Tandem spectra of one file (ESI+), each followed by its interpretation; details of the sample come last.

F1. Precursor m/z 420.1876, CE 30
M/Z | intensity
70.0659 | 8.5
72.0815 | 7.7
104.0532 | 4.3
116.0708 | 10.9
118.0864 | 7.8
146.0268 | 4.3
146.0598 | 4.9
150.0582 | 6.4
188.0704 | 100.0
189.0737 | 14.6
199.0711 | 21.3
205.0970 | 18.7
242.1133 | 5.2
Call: Small ions: 118.0864 C5H12NO2+, 116.0708 C5H10NO2+, 72.0815 C4H10N+, 70.0659 C4H8N+. Formula: undetermined. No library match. Retention 6.4 min.

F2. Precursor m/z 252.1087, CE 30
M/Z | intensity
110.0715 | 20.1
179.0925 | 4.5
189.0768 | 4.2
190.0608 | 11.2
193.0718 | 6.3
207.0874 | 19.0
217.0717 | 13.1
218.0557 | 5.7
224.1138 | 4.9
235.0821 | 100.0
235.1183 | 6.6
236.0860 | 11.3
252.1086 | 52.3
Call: Ion C10H14N5O3+, likely [M+H]+ of C10H13N5O3; structure open. Retention 6.4 min.
Possible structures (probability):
- NC(=O)CC1NC(=O)C(Cc2cnc[nH]2)NC1=O as [M+H]+ (in silico) 0.20
- Asparaginyl-Histidine, NC(=O)CC(N)C(=O)NC(Cc1c[nH]cn1)C(=O)O as [M+H-H2O]+ 0.04
- not listed 0.76
Annotated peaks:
- 110.0715: C5H8N3+
- 179.0925: C8H11N4O+ loss of C2H3NO2
- 189.0768: C9H9N4O+ loss of CH5NO2
- 190.0608: C9H8N3O2+ loss of CH6N2O
- 193.0718: C8H9N4O2+ loss of C2H5NO
- 207.0874: C9H11N4O2+ loss of CH3NO
- 217.0717: C10H9N4O2+ loss of H2O + NH3
- 224.1138: C9H14N5O2+ loss of CO
- 235.0821: C10H11N4O3+ loss of NH3
- 252.1086: precursor

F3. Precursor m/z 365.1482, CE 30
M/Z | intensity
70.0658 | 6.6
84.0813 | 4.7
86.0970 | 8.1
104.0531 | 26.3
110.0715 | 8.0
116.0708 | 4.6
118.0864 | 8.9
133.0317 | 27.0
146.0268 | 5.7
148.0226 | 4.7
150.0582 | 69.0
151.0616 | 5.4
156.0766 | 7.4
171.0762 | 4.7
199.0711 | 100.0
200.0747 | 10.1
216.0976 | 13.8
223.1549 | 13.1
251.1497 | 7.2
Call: Small ions: 156.0766 C6H10N3O2+, 118.0864 C5H12NO2+, 110.0715 C5H8N3+, 86.0970 C5H12N+, 70.0658 C4H8N+. Candidate ion formulas, none certain: C13H25N4O6S+ (100% of fragment height). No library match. Retention 6.4 min.

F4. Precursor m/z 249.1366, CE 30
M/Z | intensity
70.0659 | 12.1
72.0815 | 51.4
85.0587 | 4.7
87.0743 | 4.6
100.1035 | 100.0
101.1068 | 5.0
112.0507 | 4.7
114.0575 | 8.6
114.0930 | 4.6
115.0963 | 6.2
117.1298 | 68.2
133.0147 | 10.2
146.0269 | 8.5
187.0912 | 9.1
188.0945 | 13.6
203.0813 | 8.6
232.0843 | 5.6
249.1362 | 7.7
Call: Small ions: 72.0815 C4H10N+, 70.0659 C4H8N+. Formula: undetermined. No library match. Retention 6.4 min.

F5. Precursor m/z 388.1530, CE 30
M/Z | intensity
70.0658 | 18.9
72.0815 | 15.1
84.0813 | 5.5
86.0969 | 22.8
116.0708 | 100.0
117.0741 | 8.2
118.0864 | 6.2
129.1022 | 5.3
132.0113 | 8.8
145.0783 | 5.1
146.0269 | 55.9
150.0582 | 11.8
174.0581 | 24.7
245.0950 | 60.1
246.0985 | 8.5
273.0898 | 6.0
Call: Small ions: 118.0864 C5H12NO2+, 116.0708 C5H10NO2+, 86.0969 C5H12N+, 84.0813 C5H10N+, 72.0815 C4H10N+, 70.0658 C4H8N+. Candidate ion formulas, none certain: C16H26N3O6S+ (97% of fragment height). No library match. Retention 6.4 min.

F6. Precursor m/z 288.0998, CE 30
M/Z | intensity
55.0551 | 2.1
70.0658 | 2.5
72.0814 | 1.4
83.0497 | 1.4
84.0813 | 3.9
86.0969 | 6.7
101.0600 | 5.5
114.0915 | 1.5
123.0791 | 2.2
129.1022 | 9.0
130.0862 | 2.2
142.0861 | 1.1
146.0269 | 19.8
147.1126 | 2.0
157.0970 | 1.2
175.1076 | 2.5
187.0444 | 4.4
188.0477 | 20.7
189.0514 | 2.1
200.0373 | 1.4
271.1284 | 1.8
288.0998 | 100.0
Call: Small ions: 147.1126 C6H15N2O2+, 101.0600 C5H9O2+, 86.0969 C5H12N+, 84.0813 C5H10N+, 83.0497 C5H7O+, 72.0814 C4H10N+, 70.0658 C4H8N+, 55.0551 C4H7+. Formula: undetermined. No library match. Retention 6.4 min.

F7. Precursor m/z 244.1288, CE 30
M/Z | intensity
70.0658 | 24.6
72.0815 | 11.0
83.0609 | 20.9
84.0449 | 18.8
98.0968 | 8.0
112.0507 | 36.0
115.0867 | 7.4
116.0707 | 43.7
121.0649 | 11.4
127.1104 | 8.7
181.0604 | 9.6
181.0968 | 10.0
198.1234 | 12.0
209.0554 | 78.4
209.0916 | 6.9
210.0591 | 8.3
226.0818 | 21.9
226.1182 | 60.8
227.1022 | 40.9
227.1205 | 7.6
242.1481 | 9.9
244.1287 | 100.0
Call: Ion C10H18N3O4+, likely [M+H]+ of C10H17N3O4; structure open. Retention 6.4 min.
Possible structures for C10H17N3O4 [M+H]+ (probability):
- glutaminylproline, NC(=O)CCC(N)C(=O)N1CCCC1C(=O)O 0.23
- not listed 0.77
Annotated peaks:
- 70.0658: C4H8N+
- 72.0815: C4H10N+
- 83.0609: C4H7N2+
- 84.0449: C4H6NO+
- 98.0968: C6H12N+
- 112.0507: C4H6N3O+
- 115.0867: C5H11N2O+
- 116.0707: C5H10NO2+
- 121.0649: C8H9O+
- 181.0604: C8H9N2O3+ loss of C2H9NO
- 181.0968: C9H13N2O2+ loss of CH5NO2
- 198.1234: C9H16N3O2+ loss of CH2O2
- 209.0916: C10H13N2O3+ loss of H2O + NH3
- 226.1182: C10H16N3O3+ loss of H2O
- 227.1022: C10H15N2O4+ loss of NH3
- 244.1287: precursor

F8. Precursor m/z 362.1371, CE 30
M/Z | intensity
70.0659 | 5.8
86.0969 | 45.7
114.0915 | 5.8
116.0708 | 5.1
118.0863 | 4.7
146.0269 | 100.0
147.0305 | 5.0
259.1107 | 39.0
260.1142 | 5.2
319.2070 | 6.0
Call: Small ions: 116.0708 C5H10NO2+, 114.0915 C6H12NO+, 86.0969 C5H12N+, 70.0659 C4H8N+. Candidate ion formulas, none certain: C14H24N3O6S+ (85% of fragment height). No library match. Retention 6.4 min.

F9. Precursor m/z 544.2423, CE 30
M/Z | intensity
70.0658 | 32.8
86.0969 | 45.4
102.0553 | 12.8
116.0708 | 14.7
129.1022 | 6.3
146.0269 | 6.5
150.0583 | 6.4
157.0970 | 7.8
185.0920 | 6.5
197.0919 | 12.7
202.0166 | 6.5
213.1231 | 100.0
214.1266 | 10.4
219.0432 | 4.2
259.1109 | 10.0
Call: Best ion formula, uncertain: C26H34N5O8+. The call may need more than this one scan. Retention 6.4 min.
Annotated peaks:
- 70.0658: C4H8N+
- 86.0969: C5H12N+
- 102.0553: C4H8NO2+
- 116.0708: C5H10NO2+
- 129.1022: C6H13N2O+
- 157.0970: C7H13N2O2+
- 185.0920: C8H13N2O3+
- 197.0919: C9H13N2O3+
- 213.1231: C10H17N2O3+

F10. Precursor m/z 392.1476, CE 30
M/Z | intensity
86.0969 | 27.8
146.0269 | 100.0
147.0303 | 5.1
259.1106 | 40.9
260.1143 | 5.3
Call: Best ion formula, uncertain: C15H26N3O7S+. Retention 6.4 min.
Annotated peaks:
- 86.0969: C5H12N+
- 146.0269: C5H8NO2S+
- 259.1106: C11H19N2O3S+

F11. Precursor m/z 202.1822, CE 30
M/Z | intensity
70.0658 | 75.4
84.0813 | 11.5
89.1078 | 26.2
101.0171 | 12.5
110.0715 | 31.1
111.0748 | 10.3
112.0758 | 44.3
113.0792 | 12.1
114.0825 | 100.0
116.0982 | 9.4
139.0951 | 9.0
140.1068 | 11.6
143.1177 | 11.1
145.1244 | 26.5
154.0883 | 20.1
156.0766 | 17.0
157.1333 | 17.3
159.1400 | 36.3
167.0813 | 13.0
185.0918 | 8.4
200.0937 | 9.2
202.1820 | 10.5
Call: Small ions: 84.0813 C5H10N+, 70.0658 C4H8N+. Formula: undetermined. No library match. Retention 6.4 min.

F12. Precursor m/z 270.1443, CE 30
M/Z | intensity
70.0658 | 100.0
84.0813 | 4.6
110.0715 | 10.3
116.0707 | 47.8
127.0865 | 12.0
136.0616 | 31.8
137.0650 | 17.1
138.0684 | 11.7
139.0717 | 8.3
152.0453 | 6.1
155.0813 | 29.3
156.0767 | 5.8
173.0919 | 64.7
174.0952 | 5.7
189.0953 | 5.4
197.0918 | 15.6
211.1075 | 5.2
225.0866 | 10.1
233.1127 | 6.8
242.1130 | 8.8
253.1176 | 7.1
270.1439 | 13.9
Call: Likely Pro-Gly-Pro, O=C(NCC(=O)N1CCCC1C(=O)O)C1CCCN1 or a close isomer (C12H19N3O4, [M+H]+). Retention 6.4 min.
Possible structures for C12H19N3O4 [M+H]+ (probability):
- Pro-Gly-Pro, O=C(NCC(=O)N1CCCC1C(=O)O)C1CCCN1 0.30
- not listed 0.70
Annotated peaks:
- 70.0658: C4H8N+
- 84.0813: C5H10N+
- 110.0715: C5H8N3+
- 116.0707: C5H10NO2+
- 127.0865: C6H11N2O+
- 136.0616: C4H10NO4+
- 138.0684: C8H10O2+•
- 139.0717: C3H11N2O4+
- 152.0453: C6H6N3O2+
- 155.0813: C7H11N2O2+
- 156.0767: C6H10N3O2+
- 173.0919: C7H13N2O3+ loss of C5H7NO
- 197.0918: C9H13N2O3+ loss of C3H7NO
- 211.1075: C10H15N2O3+ loss of C2H5NO
- 225.0866: C10H13N2O4+ loss of C2H7N
- 242.1130: C10H16N3O4+ loss of C2H4
- 253.1176: C12H17N2O4+ loss of NH3
- 270.1439: precursor

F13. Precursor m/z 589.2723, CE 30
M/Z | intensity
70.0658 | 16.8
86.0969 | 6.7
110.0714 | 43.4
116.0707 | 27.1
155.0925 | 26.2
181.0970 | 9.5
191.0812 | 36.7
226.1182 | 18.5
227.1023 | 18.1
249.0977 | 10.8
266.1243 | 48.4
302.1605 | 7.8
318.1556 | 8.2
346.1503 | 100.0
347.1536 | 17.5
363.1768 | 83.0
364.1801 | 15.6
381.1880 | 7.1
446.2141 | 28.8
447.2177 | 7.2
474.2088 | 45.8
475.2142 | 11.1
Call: Ion C26H37N8O8+, likely [M+H]+ of C26H36N8O8; structure open. Retention 6.4 min.
Possible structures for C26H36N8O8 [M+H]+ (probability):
- NC(=O)CCC(NC(=O)C(Cc1cnc[nH]1)NC(=O)C1CCCN1C(=O)C1CCC(=O)N1)C(=O)N1CCCC1C(=O)O (in silico) 0.14
- not listed 0.86
Annotated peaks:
- 70.0658: C4H8N+
- 86.0969: C5H12N+
- 110.0714: C5H8N3+
- 116.0707: C5H10NO2+
- 155.0925: C6H11N4O+
- 181.0970: C9H13N2O2+
- 191.0812: C10H11N2O2+
- 226.1182: C10H16N3O3+
- 227.1023: C10H15N2O4+
- 381.1880: C16H25N6O5+
- 446.2141: C20H28N7O5+
- 474.2088: C21H28N7O6+

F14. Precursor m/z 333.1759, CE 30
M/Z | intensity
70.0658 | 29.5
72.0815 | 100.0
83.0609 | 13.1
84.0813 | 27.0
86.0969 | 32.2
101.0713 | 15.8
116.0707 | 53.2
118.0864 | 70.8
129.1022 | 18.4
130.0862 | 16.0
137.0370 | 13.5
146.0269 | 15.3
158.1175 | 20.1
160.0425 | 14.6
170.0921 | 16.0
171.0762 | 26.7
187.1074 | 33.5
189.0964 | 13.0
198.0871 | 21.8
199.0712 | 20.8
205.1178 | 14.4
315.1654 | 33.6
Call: Losses from the precursor: H2O to 315.1654. Candidate ion formulas, none certain: C13H25N4O6+ (89% of fragment height). If right, neutral C13H24N4O6, [M+H]+. Assuming C13H25N4O6+: fragment formulas: 315.1654 C13H23N4O5+, 205.1178 C8H17N2O4+, 199.0712 C8H11N2O4+, 198.0871 C8H12N3O3+, 187.1074 C8H15N2O3+, 171.0762 C7H11N2O3+, 170.0921 C7H12N3O2+, 158.1175 C8H16NO2+, 130.0862 C6H12NO2+, 129.1022 C6H13N2O+, 118.0864 C5H12NO2+, 116.0707 C5H10NO2+, 101.0713 C4H9N2O+, 86.0969 C5H12N+, 84.0813 C5H10N+, 83.0609 C4H7N2+, 72.0815 C4H10N+, 70.0658 C4H8N+. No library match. Retention 6.5 min.

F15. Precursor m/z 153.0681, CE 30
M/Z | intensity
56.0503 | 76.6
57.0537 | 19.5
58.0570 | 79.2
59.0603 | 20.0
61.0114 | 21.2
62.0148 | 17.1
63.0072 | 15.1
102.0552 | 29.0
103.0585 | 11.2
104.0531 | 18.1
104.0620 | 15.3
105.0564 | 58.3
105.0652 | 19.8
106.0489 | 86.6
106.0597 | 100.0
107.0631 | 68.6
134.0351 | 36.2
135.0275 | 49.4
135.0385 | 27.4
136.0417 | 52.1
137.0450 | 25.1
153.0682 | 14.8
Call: Losses from the precursor: NH3 to 136.0417, CH2O2 to 107.0631, CH4S to 105.0652. Small ions: 105.0652 C3H9N2O2+, 56.0503 C3H6N+. Formula: undetermined. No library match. Retention 6.5 min.

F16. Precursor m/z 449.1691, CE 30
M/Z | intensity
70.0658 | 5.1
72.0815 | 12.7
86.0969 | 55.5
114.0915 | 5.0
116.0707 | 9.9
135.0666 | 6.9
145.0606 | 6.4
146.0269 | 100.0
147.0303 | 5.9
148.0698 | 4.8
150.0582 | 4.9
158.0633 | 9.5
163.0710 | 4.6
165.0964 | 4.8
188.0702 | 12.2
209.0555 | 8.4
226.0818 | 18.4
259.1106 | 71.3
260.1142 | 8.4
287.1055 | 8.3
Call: Small ions: 145.0606 C5H9N2O3+, 116.0707 C5H10NO2+, 86.0969 C5H12N+, 72.0815 C4H10N+, 70.0658 C4H8N+. Candidate ion formulas, none certain: C17H29N4O8S+ (94% of fragment height). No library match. Retention 6.5 min.

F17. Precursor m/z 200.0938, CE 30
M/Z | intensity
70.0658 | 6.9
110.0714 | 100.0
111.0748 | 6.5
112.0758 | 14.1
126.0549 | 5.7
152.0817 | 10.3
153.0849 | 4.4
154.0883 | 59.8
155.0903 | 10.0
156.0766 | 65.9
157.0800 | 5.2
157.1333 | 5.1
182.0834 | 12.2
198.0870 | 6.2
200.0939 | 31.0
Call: Losses from the precursor: H2O to 182.0834, CH2O2 to 154.0883. Small ions: 110.0714 C5H8N3+, 70.0658 C4H8N+. Formula: undetermined. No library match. Retention 6.5 min.

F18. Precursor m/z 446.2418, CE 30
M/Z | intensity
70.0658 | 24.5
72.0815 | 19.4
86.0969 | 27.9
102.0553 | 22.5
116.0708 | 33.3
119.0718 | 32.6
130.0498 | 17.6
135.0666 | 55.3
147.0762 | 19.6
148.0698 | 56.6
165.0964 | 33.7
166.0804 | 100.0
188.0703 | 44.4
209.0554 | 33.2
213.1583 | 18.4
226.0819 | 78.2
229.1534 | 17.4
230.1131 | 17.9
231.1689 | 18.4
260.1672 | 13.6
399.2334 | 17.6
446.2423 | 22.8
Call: Small ions: 147.0762 C5H11N2O3+, 130.0498 C5H8NO3+, 116.0708 C5H10NO2+, 102.0553 C4H8NO2+, 86.0969 C5H12N+, 72.0815 C4H10N+, 70.0658 C4H8N+. Formula: undetermined. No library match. Retention 6.5 min.

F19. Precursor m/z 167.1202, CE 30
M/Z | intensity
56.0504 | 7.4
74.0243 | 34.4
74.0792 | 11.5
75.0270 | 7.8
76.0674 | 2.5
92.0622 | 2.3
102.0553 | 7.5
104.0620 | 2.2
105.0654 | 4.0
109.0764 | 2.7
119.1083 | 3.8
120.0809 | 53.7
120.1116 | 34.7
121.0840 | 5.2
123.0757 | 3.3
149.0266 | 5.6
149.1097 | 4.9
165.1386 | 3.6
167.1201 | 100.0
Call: Small ions: 109.0764 C6H9N2+, 56.0504 C3H6N+. Formula: undetermined. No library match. Retention 6.5 min.

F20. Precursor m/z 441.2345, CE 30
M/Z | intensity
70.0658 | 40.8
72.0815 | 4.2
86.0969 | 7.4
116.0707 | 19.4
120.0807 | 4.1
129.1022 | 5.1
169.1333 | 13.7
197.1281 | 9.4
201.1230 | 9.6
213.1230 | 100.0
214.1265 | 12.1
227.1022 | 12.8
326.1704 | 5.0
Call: Small ions: 116.0707 C5H10NO2+, 86.0969 C5H12N+, 70.0658 C4H8N+. Formula: undetermined. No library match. Retention 6.5 min.

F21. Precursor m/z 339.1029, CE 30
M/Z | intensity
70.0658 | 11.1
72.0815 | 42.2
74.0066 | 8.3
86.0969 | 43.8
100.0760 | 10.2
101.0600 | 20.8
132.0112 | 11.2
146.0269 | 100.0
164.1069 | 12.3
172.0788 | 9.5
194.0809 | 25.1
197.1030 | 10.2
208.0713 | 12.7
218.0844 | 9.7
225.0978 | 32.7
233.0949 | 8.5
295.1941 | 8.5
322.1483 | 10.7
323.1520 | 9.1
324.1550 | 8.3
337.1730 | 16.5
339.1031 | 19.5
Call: Small ions: 101.0600 C5H9O2+, 100.0760 C5H10NO+, 86.0969 C5H12N+, 72.0815 C4H10N+, 70.0658 C4H8N+. Formula: undetermined. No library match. Retention 6.6 min.

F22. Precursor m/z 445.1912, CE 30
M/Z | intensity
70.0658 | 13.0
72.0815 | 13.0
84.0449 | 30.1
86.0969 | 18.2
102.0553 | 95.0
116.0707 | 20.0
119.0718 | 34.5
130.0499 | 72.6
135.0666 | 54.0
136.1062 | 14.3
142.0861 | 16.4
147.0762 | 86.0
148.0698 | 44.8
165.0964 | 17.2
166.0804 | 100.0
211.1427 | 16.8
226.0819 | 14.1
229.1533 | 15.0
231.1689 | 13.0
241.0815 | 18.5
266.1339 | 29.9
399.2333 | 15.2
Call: Small ions: 147.0762 C5H11N2O3+, 130.0499 C5H8NO3+, 116.0707 C5H10NO2+, 102.0553 C4H8NO2+, 86.0969 C5H12N+, 84.0449 C4H6NO+, 72.0815 C4H10N+, 70.0658 C4H8N+. Formula: undetermined. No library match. Retention 6.6 min.

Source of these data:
Source: Mus musculus gut microbiota
Instrument: Thermo Q Exactive Orbitrap
Study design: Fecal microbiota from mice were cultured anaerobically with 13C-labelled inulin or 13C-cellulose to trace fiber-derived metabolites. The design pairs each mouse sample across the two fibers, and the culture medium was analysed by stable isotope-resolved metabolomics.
Sample metadata: method: HILIC positive mode; treatment: 13C-inulin; material: culture medium of fecal microbiota; time: 24 h; dose: 4 g/L
Study: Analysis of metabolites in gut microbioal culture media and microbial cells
